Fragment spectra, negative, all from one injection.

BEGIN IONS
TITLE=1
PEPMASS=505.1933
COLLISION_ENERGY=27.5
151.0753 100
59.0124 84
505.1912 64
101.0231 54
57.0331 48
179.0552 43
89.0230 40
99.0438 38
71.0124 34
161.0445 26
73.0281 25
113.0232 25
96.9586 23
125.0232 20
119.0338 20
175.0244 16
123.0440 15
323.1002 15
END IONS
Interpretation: The ion is C22H33O13-.

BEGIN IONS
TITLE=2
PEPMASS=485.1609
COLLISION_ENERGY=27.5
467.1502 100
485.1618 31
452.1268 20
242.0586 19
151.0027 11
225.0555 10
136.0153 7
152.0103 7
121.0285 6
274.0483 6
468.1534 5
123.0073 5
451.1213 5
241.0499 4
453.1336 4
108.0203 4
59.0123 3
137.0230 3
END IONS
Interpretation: Tentative composition C29H25O7-.
Annotated peaks: m/z 485.1618 C29H25O7- (precursor); m/z 467.1502 C29H23O6- (loss of H2O); m/z 452.1268 C28H20O6-•; m/z 451.1213 C28H19O6- (loss of CH6O); m/z 242.0586 C14H10O4-•; m/z 225.0555 C14H9O3-

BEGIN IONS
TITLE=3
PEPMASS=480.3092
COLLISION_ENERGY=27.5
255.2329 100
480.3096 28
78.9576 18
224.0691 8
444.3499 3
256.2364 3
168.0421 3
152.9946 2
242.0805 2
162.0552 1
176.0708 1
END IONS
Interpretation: Ion C23H47NO7P-, likely [M-H]- of C23H48NO7P; structure open. Class: Glycerophospholipids.
Candidates for C23H48NO7P [M-H]-, with the chance of each: CCCCCCCCCCCCCCCC(=O)OCC(O)COP(=O)(O)OCCN(C)C (30%); other (70%)
Annotated peaks: m/z 480.3096 C23H47NO7P- (precursor); m/z 255.2329 C16H31O2-; m/z 224.0691 C7H15NO5P-

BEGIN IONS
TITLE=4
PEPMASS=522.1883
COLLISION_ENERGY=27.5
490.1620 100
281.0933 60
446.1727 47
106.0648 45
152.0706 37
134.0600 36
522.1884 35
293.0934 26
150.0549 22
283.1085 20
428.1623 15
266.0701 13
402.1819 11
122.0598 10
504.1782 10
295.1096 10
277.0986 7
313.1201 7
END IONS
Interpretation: Tentative composition C27H28N3O8-.
Annotated peaks: m/z 522.1884 C27H28N3O8- (precursor); m/z 504.1782 C27H26N3O7- (loss of H2O); m/z 490.1620 C26H24N3O7- (loss of CH4O); m/z 446.1727 C25H24N3O5- (loss of C2H4O3); m/z 428.1623 C25H22N3O4- (loss of C2H6O4); m/z 313.1201 C17H17N2O4-; m/z 295.1096 C17H15N2O3-; m/z 293.0934 C17H13N2O3-; m/z 281.0933 C16H13N2O3-; m/z 277.0986 C17H13N2O2-; m/z 266.0701 C15H10N2O3-•

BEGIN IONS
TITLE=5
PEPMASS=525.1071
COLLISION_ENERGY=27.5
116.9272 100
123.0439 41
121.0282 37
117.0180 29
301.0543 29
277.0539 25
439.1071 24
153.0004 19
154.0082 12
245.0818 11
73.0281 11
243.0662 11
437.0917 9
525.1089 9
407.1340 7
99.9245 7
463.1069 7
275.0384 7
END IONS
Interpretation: Losses from the precursor: C3H2O3 to 439.1071.

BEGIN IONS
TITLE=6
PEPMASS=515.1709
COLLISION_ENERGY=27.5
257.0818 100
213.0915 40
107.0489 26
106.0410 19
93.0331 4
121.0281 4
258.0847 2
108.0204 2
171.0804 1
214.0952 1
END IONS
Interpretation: Tentative composition C30H27O8-.
Annotated peaks: m/z 257.0818 C15H13O4-

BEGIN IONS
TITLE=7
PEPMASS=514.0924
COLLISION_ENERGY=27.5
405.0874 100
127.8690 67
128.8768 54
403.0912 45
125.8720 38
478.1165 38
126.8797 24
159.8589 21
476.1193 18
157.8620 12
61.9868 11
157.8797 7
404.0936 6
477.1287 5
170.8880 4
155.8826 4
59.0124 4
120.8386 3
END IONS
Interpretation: Reads as inorganic or metal-containing ion.

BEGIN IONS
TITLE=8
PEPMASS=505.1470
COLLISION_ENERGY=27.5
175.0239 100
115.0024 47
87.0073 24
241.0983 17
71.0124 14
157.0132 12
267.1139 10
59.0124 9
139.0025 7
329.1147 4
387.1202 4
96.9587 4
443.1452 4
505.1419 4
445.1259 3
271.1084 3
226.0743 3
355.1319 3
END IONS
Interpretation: Not annotated.

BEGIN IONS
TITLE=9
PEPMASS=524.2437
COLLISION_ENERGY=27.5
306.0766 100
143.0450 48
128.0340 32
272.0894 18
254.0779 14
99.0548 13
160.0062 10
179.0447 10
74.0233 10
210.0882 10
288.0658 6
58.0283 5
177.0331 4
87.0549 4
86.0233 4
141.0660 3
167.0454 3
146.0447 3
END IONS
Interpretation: Tentatively CC(C)(C)c1cc(CSCC(NC(=O)CCC(N)C(=O)O)C(=O)NCC(=O)O)cc(C(C)(C)C)c1O or a related isomer (C25H39N3O7S, [M-H]-). Class: Carboxylic acids and derivatives.
Candidates for C25H39N3O7S [M-H]-, with the chance of each: CC(C)(C)c1cc(CSCC(NC(=O)CCC(N)C(=O)O)C(=O)NCC(=O)O)cc(C(C)(C)C)c1O (40%); other (60%)
Annotated peaks: m/z 306.0766 C10H16N3O6S-; m/z 288.0658 C10H14N3O5S-; m/z 272.0894 C10H14N3O6-; m/z 254.0779 C16H14OS-•; m/z 210.0882 C9H12N3O3-

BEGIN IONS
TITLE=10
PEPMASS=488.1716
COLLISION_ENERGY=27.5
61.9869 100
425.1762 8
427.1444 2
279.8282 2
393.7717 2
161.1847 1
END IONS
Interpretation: Tentative composition C28H26NO7-.

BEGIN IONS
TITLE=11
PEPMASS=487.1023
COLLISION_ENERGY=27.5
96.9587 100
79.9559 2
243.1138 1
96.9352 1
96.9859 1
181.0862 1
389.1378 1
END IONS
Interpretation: Reads as inorganic or metal-containing ion.

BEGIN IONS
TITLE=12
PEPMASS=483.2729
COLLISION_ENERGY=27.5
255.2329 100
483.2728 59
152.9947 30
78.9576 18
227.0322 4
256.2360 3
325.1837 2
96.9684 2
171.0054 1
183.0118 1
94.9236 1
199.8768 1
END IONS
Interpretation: Tentative composition C22H44O9P-. This spectrum alone may not be enough to confirm it.
Annotated peaks: m/z 483.2728 C22H44O9P- (precursor); m/z 255.2329 C16H31O2-

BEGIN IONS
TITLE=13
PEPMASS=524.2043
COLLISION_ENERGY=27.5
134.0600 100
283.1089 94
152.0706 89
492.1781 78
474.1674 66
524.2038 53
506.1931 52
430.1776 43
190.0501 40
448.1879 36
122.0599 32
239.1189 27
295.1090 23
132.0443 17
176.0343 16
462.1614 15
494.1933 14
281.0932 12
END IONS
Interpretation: Ion C27H30N3O8-, likely [M-H]- of C27H31N3O8; structure open. Class: Tetrapyrroles and derivatives.
Annotated peaks: m/z 524.2038 C27H30N3O8- (precursor); m/z 506.1931 C27H28N3O7- (loss of H2O); m/z 494.1933 C26H28N3O7- (loss of CH2O); m/z 492.1781 C26H26N3O7- (loss of CH4O); m/z 474.1674 C26H24N3O6- (loss of CH6O2); m/z 448.1879 C25H26N3O5- (loss of C2H4O3); m/z 430.1776 C25H24N3O4- (loss of C2H6O4); m/z 295.1090 C17H15N2O3-; m/z 283.1089 C16H15N2O3-; m/z 281.0932 C16H13N2O3-; m/z 239.1189 C15H15N2O-

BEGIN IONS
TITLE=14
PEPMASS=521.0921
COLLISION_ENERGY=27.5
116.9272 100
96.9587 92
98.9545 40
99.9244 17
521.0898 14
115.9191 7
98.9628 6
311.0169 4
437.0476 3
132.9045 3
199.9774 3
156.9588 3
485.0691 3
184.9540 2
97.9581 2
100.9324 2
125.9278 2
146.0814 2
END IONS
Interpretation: Reads as inorganic or metal-containing ion.

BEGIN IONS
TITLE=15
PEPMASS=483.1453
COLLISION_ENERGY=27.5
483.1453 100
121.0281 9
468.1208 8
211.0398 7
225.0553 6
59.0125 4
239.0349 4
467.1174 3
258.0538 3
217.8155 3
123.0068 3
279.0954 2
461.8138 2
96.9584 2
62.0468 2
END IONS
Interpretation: Tentative composition C29H23O7-.

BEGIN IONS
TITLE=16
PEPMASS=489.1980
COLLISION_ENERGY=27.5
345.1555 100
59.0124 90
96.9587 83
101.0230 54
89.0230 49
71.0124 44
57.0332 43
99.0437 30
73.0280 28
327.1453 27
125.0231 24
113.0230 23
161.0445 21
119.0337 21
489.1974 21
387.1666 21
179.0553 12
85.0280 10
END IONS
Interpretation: The ion is C22H33O12-.

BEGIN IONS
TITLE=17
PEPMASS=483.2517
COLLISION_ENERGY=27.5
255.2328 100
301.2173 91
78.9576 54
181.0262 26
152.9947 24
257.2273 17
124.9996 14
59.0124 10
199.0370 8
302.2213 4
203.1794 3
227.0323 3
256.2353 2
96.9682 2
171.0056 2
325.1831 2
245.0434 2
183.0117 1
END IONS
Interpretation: Tentative composition C25H40O7P-. Class: Glycerophospholipids.
Annotated peaks: m/z 301.2173 C20H29O2-; m/z 257.2273 C19H29-; m/z 255.2328 C16H31O2-

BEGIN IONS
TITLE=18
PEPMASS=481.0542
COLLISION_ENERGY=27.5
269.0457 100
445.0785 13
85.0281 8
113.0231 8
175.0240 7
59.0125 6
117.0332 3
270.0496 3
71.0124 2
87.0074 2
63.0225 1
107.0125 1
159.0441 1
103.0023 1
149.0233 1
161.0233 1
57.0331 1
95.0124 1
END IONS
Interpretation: Tentatively apigenin-7-O-glucuronide, O=C(O)C1OC(Oc2cc(O)c3c(=O)cc(-c4ccc(O)cc4)oc3c2)C(O)C(O)C1O or a related isomer (C21H18O11, [M+Cl]-).
Candidates for C21H18O11 [M+Cl]-, with the chance of each: baicalin, O=C(O)C1OC(Oc2cc3oc(-c4ccccc4)cc(=O)c3c(O)c2O)C(O)C(O)C1O (30%); Norwogonin 7-glucuronide, O=C(O)C1OC(Oc2cc(O)c3c(=O)cc(-c4ccccc4)oc3c2O)C(O)C(O)C1O (15%); Norwogonin-8-O-glucuronide, O=C(O)C1OC(Oc2c(O)cc(O)c3c(=O)cc(-c4ccccc4)oc23)C(O)C(O)C1O (7%); apigenin-7-O-glucuronide, O=C(O)C1OC(Oc2cc(O)c3c(=O)cc(-c4ccc(O)cc4)oc3c2)C(O)C(O)C1O (4%); other (44%)
Annotated peaks: m/z 445.0785 C21H17O11- (loss of HCl); m/z 269.0457 C15H9O5-

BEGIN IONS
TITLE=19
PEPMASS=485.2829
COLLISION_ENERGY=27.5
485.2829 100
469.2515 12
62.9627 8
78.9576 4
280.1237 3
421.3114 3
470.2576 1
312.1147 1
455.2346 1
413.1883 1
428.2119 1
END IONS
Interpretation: [M-H]- of C29H43O4P; best candidate, uncertain: CC(C)(C)c1cc2c(c(C(C)(C)C)c1)OP(=O)(O)Oc1c(cc(C(C)(C)C)cc1C(C)(C)C)C2. Class: Organic phosphoric acids and derivatives.
Candidates for C29H43O4P [M-H]-, with the chance of each: CC(C)(C)c1cc2c(c(C(C)(C)C)c1)OP(=O)(O)Oc1c(cc(C(C)(C)C)cc1C(C)(C)C)C2 (64%); other (36%)
Annotated peaks: m/z 485.2829 C29H42O4P- (precursor); m/z 469.2515 C28H38O4P- (loss of CH4); m/z 280.1237 C15H21O3P-•

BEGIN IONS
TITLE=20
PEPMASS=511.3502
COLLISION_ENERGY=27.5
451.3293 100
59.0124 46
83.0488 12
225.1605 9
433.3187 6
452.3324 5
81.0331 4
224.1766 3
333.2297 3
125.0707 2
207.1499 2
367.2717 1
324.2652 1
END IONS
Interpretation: Tentative composition C26H47N4O6-. Class: Lactams.
Annotated peaks: m/z 451.3293 C24H43N4O4- (loss of C2H4O2); m/z 433.3187 C24H41N4O3- (loss of C2H6O3); m/z 225.1605 C12H21N2O2-

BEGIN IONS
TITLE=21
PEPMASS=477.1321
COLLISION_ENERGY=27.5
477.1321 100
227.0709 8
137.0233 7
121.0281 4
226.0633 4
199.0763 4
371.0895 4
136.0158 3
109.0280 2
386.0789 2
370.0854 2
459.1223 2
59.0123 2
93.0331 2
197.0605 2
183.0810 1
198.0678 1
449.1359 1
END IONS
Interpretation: Losses from the precursor: H2O to 459.1223.

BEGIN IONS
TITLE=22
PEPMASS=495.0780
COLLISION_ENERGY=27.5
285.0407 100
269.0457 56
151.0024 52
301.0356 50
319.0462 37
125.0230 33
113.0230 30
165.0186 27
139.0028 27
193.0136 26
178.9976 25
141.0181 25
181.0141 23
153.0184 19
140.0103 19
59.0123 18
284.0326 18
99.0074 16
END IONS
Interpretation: Ion C21H19O14-, likely [M-H]- of C21H20O14; structure open.

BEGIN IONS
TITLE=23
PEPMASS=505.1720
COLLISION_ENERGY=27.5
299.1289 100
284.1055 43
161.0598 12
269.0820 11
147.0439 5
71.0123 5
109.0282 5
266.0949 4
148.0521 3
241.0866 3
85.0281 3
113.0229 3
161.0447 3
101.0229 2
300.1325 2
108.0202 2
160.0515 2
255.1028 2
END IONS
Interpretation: Ion C25H29O11-, likely [M-H]- of C25H30O11; structure open.
Annotated peaks: m/z 299.1289 C18H19O4-; m/z 284.1055 C17H16O4-•; m/z 269.0820 C16H13O4-

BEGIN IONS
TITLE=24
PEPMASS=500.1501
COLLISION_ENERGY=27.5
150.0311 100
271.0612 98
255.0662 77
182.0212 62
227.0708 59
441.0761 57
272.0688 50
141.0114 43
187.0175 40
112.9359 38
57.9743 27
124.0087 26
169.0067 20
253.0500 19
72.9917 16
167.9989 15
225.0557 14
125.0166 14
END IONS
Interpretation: Fragments with one fitting formula: 150.0311 C6H4N3O2-.

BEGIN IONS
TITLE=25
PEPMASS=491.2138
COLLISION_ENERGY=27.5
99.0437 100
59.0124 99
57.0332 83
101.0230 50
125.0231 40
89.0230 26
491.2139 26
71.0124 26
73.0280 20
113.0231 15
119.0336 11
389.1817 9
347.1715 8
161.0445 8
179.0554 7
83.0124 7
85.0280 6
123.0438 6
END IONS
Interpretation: Tentative composition C22H35O12-. This spectrum alone may not be enough to confirm it.

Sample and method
Study organism: Marchantia polymorpha
MS platform: Q Exactive
Study: Reference metabolome of Marchantia polymorpha, several tissues, redundant spectra removed
